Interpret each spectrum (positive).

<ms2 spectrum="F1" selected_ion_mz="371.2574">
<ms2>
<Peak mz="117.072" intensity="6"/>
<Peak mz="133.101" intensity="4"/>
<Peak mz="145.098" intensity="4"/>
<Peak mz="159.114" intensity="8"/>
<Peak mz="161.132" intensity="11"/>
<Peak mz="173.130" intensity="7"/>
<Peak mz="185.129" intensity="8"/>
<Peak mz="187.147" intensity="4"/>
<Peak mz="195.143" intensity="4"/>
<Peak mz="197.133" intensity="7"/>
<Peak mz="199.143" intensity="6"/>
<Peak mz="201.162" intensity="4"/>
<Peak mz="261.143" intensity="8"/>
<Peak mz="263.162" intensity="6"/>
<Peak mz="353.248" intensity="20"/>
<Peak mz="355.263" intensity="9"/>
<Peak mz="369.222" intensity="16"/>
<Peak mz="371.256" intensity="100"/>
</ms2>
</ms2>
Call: The ion is C24H35O3+. Elutes at 257 s.

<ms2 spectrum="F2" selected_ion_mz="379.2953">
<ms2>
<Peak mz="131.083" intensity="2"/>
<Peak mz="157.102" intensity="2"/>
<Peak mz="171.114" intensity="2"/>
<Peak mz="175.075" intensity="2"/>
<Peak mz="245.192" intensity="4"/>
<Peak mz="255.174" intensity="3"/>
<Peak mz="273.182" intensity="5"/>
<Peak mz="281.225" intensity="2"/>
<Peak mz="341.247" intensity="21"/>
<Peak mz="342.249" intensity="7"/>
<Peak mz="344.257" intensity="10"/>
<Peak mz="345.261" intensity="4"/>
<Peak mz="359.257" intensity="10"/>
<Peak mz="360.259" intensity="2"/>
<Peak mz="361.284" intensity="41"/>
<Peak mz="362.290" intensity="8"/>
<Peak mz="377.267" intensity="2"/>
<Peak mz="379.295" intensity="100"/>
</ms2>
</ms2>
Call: Ion formula probably C22H39N2O3+. A better scan would help confirm this. Elutes at 284 s.

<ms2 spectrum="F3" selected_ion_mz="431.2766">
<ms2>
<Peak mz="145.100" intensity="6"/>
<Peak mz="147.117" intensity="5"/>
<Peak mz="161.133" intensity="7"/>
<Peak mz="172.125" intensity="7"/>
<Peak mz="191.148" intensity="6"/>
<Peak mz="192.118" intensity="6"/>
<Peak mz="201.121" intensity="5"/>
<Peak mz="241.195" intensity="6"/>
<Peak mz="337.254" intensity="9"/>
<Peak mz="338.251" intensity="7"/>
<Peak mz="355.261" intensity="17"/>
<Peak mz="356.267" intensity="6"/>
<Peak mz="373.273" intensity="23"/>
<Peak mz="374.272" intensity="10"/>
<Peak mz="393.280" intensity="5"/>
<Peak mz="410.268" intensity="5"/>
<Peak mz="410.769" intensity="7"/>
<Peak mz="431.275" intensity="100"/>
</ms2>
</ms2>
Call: Ion formula probably C24H40NaO5+. A better scan would help confirm this. Elutes at 283 s.

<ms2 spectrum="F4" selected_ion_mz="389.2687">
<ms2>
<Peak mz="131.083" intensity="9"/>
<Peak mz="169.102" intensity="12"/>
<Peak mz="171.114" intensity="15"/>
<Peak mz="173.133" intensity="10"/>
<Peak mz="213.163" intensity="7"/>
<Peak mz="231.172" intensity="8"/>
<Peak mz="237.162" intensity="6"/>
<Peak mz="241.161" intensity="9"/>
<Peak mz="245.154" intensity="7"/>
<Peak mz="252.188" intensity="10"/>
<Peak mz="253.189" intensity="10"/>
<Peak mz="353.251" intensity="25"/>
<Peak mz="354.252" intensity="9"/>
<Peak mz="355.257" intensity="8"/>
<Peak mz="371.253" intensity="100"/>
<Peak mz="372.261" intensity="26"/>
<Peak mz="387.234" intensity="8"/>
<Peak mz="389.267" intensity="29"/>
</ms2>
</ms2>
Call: The ion is C24H37O4+. Possibly formed in the source. Elutes at 256 s.

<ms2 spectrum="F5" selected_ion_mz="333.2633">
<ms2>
<Peak mz="81.071" intensity="13"/>
<Peak mz="95.087" intensity="12"/>
<Peak mz="97.066" intensity="12"/>
<Peak mz="109.104" intensity="13"/>
<Peak mz="121.101" intensity="14" assignment="C9H13+"/>
<Peak mz="135.117" intensity="9" assignment="C10H15+ (loss of C8H22O5)"/>
<Peak mz="137.129" intensity="10"/>
<Peak mz="149.056" intensity="22"/>
<Peak mz="151.109" intensity="11"/>
<Peak mz="153.132" intensity="13"/>
<Peak mz="223.170" intensity="9"/>
<Peak mz="243.209" intensity="14" assignment="C18H27+ (loss of H10O5)"/>
<Peak mz="261.221" intensity="23"/>
<Peak mz="279.232" intensity="100" assignment="C18H31O2+ (loss of 3 H2O)"/>
<Peak mz="280.233" intensity="18"/>
<Peak mz="297.241" intensity="68" assignment="C18H33O3+ (loss of 2 H2O)"/>
<Peak mz="298.244" intensity="9"/>
<Peak mz="315.055" intensity="10"/>
</ms2>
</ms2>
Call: C18H37O5+; most likely C18H36O5 as [M+H]+. No structure assigned. A better scan would help confirm this. Elutes at 265 s.

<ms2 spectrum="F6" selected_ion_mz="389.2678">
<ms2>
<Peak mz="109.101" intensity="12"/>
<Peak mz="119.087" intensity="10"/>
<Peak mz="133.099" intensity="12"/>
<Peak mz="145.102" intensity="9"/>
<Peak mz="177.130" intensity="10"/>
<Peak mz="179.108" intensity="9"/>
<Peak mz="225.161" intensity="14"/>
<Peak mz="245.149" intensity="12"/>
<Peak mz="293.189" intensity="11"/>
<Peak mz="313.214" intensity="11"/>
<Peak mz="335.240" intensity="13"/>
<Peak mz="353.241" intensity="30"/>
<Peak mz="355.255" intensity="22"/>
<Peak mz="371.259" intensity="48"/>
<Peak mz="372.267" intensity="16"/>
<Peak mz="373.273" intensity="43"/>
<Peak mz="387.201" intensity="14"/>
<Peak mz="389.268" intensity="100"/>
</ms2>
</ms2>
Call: C24H37O4+; most likely C24H36O4 as [M+H]+. No structure assigned. Elutes at 272 s.

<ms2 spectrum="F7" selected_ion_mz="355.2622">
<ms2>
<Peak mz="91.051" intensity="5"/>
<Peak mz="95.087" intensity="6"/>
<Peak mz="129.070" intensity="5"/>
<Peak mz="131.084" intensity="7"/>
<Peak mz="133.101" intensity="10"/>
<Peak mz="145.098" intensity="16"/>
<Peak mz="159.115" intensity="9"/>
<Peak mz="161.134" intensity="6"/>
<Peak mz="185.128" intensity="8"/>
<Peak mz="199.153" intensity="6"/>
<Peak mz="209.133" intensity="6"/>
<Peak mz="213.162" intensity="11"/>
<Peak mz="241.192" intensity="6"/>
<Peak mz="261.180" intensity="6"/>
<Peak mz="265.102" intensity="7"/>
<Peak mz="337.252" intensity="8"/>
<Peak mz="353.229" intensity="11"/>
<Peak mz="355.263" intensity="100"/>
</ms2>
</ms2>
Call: Ion formula probably C24H35O2+. Possibly formed in the source. Elutes at 268 s.

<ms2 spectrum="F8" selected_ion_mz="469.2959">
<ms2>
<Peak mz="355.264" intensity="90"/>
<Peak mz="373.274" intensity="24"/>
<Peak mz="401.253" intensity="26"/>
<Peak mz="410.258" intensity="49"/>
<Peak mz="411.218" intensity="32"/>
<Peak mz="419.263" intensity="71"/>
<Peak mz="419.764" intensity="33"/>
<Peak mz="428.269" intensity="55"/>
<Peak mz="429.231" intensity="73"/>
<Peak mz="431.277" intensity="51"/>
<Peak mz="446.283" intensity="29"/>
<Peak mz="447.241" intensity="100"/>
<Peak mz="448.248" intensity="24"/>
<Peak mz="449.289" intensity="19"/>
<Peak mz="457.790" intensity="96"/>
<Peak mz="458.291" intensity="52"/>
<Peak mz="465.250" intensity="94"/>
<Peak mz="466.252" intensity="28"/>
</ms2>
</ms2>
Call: Losses from the precursor: HF to 449.289. Elutes at 279 s.

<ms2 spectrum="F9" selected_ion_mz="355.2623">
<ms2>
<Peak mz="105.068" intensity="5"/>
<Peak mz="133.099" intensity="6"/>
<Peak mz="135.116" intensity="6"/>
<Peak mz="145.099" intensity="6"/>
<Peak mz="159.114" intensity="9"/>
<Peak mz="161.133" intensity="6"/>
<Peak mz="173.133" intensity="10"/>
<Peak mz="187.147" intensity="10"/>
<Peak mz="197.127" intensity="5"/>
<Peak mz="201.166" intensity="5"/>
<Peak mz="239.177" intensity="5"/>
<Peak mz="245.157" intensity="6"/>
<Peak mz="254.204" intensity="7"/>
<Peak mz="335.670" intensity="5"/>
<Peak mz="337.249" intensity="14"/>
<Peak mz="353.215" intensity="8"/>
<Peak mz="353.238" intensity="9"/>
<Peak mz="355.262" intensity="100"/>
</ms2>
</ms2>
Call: The ion is C24H35O2+. Elutes at 283 s.

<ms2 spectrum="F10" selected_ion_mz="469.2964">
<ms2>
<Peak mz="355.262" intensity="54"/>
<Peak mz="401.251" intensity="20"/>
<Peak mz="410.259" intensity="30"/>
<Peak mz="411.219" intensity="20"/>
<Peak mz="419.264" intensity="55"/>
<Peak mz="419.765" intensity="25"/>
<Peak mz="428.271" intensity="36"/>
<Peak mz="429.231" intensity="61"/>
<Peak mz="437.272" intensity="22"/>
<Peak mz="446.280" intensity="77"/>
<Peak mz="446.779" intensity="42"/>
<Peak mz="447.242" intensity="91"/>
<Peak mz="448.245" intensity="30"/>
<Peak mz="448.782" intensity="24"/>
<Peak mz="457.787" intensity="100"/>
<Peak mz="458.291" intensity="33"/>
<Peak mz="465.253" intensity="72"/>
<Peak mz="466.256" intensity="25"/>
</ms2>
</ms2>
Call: No annotation. Elutes at 281 s.

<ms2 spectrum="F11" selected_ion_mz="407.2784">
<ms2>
<Peak mz="145.101" intensity="5" assignment="C11H13+"/>
<Peak mz="159.117" intensity="7" assignment="C12H15+"/>
<Peak mz="171.118" intensity="3"/>
<Peak mz="197.130" intensity="3"/>
<Peak mz="198.140" intensity="3"/>
<Peak mz="199.149" intensity="9"/>
<Peak mz="213.163" intensity="4"/>
<Peak mz="239.177" intensity="9"/>
<Peak mz="254.203" intensity="6"/>
<Peak mz="255.208" intensity="3"/>
<Peak mz="261.150" intensity="12"/>
<Peak mz="325.250" intensity="5"/>
<Peak mz="353.253" intensity="4"/>
<Peak mz="371.258" intensity="100" assignment="C24H35O3+ (loss of 2 H2O)"/>
<Peak mz="372.260" intensity="23"/>
<Peak mz="373.262" intensity="6"/>
<Peak mz="389.264" intensity="33"/>
<Peak mz="390.274" intensity="12" assignment="C24H38O4+•"/>
</ms2>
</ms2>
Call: C24H39O5+; most likely C24H38O5 as [M+H]+. No structure assigned. Likely class: Steroids and steroid derivatives. A better scan would help confirm this. Elutes at 259 s.
Chance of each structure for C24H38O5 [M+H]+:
  3-alpha-7-beta-12-keto, CC(CCC(=O)O)C1CCC2C3C(O)CC4CC(O)CCC4(C)C3CC(=O)C12C (0.06)
  7-Ketodeoxycholic acid, CC(CCC(=O)O)C1CCC2C3C(=O)CC4CC(O)CCC4(C)C3CC(O)C12C (0.03)
  CC(CCC(=O)O)C1CCC2C(CC=O)C(C3(C)CCC(O)CC3=O)CCC12C (0.03)
  other (0.88)

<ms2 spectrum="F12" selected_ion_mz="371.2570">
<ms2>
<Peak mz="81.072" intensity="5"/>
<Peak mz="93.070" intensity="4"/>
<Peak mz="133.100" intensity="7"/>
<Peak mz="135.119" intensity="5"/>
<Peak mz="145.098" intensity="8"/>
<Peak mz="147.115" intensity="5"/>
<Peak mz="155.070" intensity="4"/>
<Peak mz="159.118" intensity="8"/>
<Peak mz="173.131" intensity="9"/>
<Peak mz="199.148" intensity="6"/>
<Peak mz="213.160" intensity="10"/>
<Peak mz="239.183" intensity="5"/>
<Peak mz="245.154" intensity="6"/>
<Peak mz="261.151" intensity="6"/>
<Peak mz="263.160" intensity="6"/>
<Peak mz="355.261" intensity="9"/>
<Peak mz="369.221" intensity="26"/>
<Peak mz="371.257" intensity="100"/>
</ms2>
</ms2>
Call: The ion is C24H35O3+. A better scan would help confirm this. Elutes at 258 s.

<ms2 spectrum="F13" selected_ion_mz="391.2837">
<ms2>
<Peak mz="119.085" intensity="5" assignment="C9H11+"/>
<Peak mz="133.100" intensity="8" assignment="C10H13+"/>
<Peak mz="135.116" intensity="6" assignment="C10H15+"/>
<Peak mz="145.101" intensity="6" assignment="C11H13+"/>
<Peak mz="147.117" intensity="8" assignment="C11H15+"/>
<Peak mz="149.131" intensity="6"/>
<Peak mz="159.116" intensity="22" assignment="C12H15+"/>
<Peak mz="161.132" intensity="12" assignment="C12H17+"/>
<Peak mz="173.132" intensity="6" assignment="C13H17+"/>
<Peak mz="185.131" intensity="4" assignment="C14H17+"/>
<Peak mz="199.147" intensity="6" assignment="C15H19+ (loss of C9H20O4)"/>
<Peak mz="213.164" intensity="7"/>
<Peak mz="337.252" intensity="13" assignment="C24H33O+ (loss of 3 H2O)"/>
<Peak mz="343.260" intensity="6"/>
<Peak mz="355.263" intensity="100" assignment="C24H35O2+ (loss of 2 H2O)"/>
<Peak mz="356.265" intensity="19"/>
<Peak mz="373.273" intensity="52" assignment="C24H37O3+ (loss of H2O)"/>
<Peak mz="374.275" intensity="12"/>
</ms2>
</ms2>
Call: Likely cholic acid, CC(CCC(=O)O)C1CCC2C3C(O)CC4CC(O)CCC4(C)C3CC(O)C12C or a close isomer (C24H40O5, [M+H-H2O]+). Likely class: Steroids and steroid derivatives. Elutes at 279 s.
Chance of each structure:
  cholic acid, CC(CCC(=O)O)C1CCC2C3C(O)CC4CC(O)CCC4(C)C3CC(O)C12C as [M+H-H2O]+ (0.28)
  CC(CCC(=O)O)C1CCC2C3CCC4CC(O)CCC4(C)C34OC4CC12C as [M+H]+ (0.04)
  3beta-Hydroxy-11-oxo-5beta-cholan-24-oic Acid, CC(CCC(=O)O)C1CCC2C3CCC4CC(O)CCC4(C)C3C(=O)CC12C as [M+H]+ (0.04)
  CC(CCC(=O)O)C1CCC2C3C(O)CC4CC(O)CCC4(C)C3C(O)CC12C as [M+H-H2O]+ (0.04)
  3alpha,12alpha,15alpha-Trihydroxy-5beta-cholan-24-oic Acid, CC(CCC(=O)O)C1CC(O)C2C3CCC4CC(O)CCC4(C)C3CC(O)C12C as [M+H-H2O]+ (0.04)
  other (0.56)

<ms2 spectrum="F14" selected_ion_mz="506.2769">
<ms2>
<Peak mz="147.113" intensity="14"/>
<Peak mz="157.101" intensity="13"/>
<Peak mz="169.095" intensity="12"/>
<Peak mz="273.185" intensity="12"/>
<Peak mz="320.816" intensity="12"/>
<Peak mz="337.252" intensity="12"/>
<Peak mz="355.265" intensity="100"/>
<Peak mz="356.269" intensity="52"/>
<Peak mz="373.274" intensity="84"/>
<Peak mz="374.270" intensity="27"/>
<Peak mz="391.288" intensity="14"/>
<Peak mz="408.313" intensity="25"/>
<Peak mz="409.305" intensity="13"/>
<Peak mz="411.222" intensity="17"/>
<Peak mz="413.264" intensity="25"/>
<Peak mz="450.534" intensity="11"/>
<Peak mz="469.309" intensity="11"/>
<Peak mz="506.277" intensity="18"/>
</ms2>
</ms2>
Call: Ion formula probably C24H44NO8S+. Elutes at 269 s.

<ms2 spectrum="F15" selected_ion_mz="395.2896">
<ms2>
<Peak mz="173.131" intensity="3" assignment="C13H17+"/>
<Peak mz="175.072" intensity="3" assignment="C6H11N2O4+"/>
<Peak mz="185.128" intensity="4" assignment="C9H17N2O2+"/>
<Peak mz="245.188" intensity="5" assignment="C17H25O+ (loss of C5H14N2O3)"/>
<Peak mz="293.045" intensity="3"/>
<Peak mz="312.248" intensity="3"/>
<Peak mz="322.205" intensity="3"/>
<Peak mz="330.234" intensity="5"/>
<Peak mz="357.248" intensity="3"/>
<Peak mz="359.265" intensity="9"/>
<Peak mz="374.153" intensity="4"/>
<Peak mz="377.174" intensity="5"/>
<Peak mz="377.279" intensity="32" assignment="C22H37N2O3+ (loss of H2O)"/>
<Peak mz="378.232" intensity="3"/>
<Peak mz="378.289" intensity="8"/>
<Peak mz="379.295" intensity="3"/>
<Peak mz="393.294" intensity="4"/>
<Peak mz="395.290" intensity="100" assignment="precursor"/>
</ms2>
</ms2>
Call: Ion formula probably C22H39N2O4+. Elutes at 277 s.

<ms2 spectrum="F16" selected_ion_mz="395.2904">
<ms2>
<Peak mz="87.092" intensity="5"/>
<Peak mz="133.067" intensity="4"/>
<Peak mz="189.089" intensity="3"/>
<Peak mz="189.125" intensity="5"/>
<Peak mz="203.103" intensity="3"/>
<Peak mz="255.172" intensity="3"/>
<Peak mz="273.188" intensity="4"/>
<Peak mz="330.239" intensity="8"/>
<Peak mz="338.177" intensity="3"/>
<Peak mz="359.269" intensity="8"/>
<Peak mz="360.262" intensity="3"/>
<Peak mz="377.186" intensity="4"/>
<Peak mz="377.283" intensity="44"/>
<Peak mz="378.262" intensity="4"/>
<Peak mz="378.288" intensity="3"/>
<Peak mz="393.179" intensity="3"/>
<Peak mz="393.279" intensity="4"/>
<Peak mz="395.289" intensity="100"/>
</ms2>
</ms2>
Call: Ion formula probably C22H39N2O4+. A better scan would help confirm this. Elutes at 275 s.

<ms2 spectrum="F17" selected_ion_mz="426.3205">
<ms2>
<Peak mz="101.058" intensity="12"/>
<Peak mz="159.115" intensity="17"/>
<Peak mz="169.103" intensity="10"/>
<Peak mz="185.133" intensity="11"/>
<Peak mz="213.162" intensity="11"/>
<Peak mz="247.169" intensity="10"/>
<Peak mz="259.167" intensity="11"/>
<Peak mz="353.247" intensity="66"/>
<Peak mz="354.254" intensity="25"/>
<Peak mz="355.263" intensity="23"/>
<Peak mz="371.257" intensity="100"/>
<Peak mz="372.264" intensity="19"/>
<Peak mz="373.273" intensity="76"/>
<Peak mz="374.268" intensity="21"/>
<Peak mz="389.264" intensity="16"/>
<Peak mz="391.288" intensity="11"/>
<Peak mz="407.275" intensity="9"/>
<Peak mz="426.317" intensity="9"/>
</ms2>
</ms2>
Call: Ion formula probably C24H44NO5+. Much of the strong signal is not assigned to this ion. Elutes at 271 s.

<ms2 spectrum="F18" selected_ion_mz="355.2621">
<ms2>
<Peak mz="109.100" intensity="3" assignment="C8H13+"/>
<Peak mz="121.100" intensity="4" assignment="C9H13+"/>
<Peak mz="131.084" intensity="3" assignment="C10H11+"/>
<Peak mz="135.117" intensity="4" assignment="C10H15+"/>
<Peak mz="145.100" intensity="4" assignment="C11H13+"/>
<Peak mz="147.117" intensity="4" assignment="C11H15+"/>
<Peak mz="159.115" intensity="11" assignment="C12H15+ (loss of C12H20O2)"/>
<Peak mz="161.133" intensity="5"/>
<Peak mz="173.131" intensity="3" assignment="C13H17+ (loss of C11H18O2)"/>
<Peak mz="175.148" intensity="3" assignment="C13H19+ (loss of C11H16O2)"/>
<Peak mz="185.130" intensity="3"/>
<Peak mz="187.149" intensity="4"/>
<Peak mz="199.147" intensity="6" assignment="C15H19+ (loss of C9H16O2)"/>
<Peak mz="213.163" intensity="9" assignment="C16H21+ (loss of C8H14O2)"/>
<Peak mz="227.181" intensity="4"/>
<Peak mz="247.166" intensity="3"/>
<Peak mz="337.252" intensity="6" assignment="C24H33O+ (loss of H2O)"/>
<Peak mz="355.263" intensity="100" assignment="precursor"/>
</ms2>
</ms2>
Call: C24H35O2+; most likely C24H38O4 as [M+H-2H2O]+. No structure assigned. Likely class: Steroids and steroid derivatives. Elutes at 279 s.
Chance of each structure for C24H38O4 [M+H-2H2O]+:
  Apocholic acid, CC(CCC(=O)O)C1CCC2=C3CCC4CC(O)CCC4(C)C3CC(O)C21C (0.14)
  CC(CCC(=O)O)C1CCC2C3C(O)CC4CCC=CC4(C)C3CC(O)C12C (0.08)
  other (0.78)

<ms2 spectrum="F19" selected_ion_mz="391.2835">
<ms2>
<Peak mz="119.084" intensity="5"/>
<Peak mz="135.118" intensity="6"/>
<Peak mz="145.100" intensity="8" assignment="C11H13+"/>
<Peak mz="147.118" intensity="6"/>
<Peak mz="161.131" intensity="11" assignment="C12H17+"/>
<Peak mz="173.131" intensity="8" assignment="C13H17+"/>
<Peak mz="207.135" intensity="9"/>
<Peak mz="213.162" intensity="10"/>
<Peak mz="223.154" intensity="6"/>
<Peak mz="245.153" intensity="6" assignment="C16H21O2+ (loss of C8H18O2)"/>
<Peak mz="247.167" intensity="12"/>
<Peak mz="337.250" intensity="7"/>
<Peak mz="355.262" intensity="85" assignment="C24H35O2+ (loss of 2 H2O)"/>
<Peak mz="356.264" intensity="14"/>
<Peak mz="371.253" intensity="5"/>
<Peak mz="373.274" intensity="100" assignment="C24H37O3+ (loss of H2O)"/>
<Peak mz="374.276" intensity="20"/>
<Peak mz="391.284" intensity="23" assignment="precursor"/>
</ms2>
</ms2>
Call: [M+H-H2O]+ of C24H40O5; a weak lead is cholic acid, CC(CCC(=O)O)C1CCC2C3C(O)CC4CC(O)CCC4(C)C3CC(O)C12C or something close to it. Likely class: Steroids and steroid derivatives. Elutes at 268 s.
Chance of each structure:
  3beta-Hydroxy-11-oxo-5beta-cholan-24-oic Acid, CC(CCC(=O)O)C1CCC2C3CCC4CC(O)CCC4(C)C3C(=O)CC12C as [M+H]+ (0.06)
  cholic acid, CC(CCC(=O)O)C1CCC2C3C(O)CC4CC(O)CCC4(C)C3CC(O)C12C as [M+H-H2O]+ (0.04)
  3a,7k-chenodeoxy-cholic-acid, CC(CCC(=O)O)C1CCC2C3C(=O)CC4CC(O)CCC4(C)C3CCC12C as [M+H]+ (0.04)
  other (0.86)

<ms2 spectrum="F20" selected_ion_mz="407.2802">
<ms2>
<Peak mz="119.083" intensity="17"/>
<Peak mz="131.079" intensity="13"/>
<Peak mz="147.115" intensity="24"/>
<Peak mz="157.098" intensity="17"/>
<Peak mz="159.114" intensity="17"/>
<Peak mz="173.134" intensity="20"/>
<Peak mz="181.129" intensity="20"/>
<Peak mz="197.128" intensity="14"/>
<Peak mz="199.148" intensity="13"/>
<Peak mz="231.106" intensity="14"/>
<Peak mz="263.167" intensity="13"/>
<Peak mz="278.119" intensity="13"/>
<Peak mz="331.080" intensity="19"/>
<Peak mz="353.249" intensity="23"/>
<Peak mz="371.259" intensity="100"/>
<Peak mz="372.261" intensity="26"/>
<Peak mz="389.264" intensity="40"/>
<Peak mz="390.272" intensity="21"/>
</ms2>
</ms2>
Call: Ion formula probably C24H39O5+. A better scan would help confirm this. Much of the strong signal is not assigned to this ion. Elutes at 257 s.

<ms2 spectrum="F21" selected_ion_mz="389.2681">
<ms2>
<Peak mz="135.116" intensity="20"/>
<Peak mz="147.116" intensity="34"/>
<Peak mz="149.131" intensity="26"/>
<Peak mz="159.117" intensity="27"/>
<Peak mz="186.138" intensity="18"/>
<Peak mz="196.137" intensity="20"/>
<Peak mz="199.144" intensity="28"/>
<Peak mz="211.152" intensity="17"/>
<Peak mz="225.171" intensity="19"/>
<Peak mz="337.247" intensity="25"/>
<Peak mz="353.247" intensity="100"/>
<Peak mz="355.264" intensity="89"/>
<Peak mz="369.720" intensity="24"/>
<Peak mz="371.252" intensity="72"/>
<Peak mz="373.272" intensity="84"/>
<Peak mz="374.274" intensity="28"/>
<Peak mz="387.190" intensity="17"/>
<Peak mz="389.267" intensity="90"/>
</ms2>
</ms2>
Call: C24H37O4+; most likely C24H36O4 as [M+H]+. No structure assigned. Elutes at 265 s.

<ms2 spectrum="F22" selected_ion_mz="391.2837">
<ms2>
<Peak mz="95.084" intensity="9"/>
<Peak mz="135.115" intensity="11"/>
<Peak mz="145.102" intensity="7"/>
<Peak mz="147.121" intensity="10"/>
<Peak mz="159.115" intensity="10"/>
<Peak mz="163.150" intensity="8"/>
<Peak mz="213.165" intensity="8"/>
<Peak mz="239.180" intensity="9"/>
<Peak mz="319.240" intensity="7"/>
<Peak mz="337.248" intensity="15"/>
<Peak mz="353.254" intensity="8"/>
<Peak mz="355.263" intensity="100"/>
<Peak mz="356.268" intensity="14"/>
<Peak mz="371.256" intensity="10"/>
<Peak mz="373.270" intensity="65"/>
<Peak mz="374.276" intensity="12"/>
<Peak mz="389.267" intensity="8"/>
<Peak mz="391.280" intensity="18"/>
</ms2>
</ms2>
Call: The ion is C24H39O4+. A better scan would help confirm this. Elutes at 267 s.

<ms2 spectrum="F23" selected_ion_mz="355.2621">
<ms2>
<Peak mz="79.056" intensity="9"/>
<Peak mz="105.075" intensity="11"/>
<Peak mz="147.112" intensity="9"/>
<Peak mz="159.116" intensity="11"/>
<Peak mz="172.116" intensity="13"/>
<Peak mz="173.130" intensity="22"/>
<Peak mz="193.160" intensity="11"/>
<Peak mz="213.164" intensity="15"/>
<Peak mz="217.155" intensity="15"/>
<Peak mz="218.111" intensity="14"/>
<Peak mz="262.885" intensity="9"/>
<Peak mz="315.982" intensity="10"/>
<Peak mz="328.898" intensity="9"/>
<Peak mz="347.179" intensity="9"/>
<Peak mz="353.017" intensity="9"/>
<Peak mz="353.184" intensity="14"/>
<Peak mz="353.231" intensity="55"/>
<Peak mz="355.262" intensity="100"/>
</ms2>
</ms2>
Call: Ion formula probably C24H35O2+. Elutes at 271 s.

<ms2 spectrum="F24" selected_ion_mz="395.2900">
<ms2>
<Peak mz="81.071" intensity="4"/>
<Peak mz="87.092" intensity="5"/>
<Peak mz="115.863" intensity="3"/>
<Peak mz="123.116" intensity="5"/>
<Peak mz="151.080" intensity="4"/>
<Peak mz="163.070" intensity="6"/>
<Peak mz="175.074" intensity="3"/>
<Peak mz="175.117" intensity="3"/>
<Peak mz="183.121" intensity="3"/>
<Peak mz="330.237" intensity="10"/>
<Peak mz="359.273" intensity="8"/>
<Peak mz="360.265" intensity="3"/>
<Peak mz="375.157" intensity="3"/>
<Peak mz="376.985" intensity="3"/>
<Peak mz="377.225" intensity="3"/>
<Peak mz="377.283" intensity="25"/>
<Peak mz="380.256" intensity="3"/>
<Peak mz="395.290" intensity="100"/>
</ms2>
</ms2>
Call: Ion formula probably C22H39N2O4+. A better scan would help confirm this. Elutes at 274 s.

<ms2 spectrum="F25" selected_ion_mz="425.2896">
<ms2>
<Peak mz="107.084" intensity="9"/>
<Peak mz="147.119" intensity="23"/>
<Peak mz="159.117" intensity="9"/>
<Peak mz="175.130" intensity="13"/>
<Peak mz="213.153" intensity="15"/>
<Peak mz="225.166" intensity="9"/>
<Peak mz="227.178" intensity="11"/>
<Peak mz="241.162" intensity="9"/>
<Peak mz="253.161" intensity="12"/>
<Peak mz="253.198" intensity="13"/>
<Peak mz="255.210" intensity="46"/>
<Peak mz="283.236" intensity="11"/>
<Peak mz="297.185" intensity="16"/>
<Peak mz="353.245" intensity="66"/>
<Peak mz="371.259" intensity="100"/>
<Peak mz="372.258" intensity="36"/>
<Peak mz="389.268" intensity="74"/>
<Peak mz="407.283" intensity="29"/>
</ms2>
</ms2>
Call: Ion formula probably C24H41O6+. Another ion of the same compound would help confirm this. Elutes at 256 s.

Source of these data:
Sample origin: Mus musculus
Mass spectrometer: maXis
Run details: material: feces; treatment: saline control
Dataset: CalTech murine model autism study
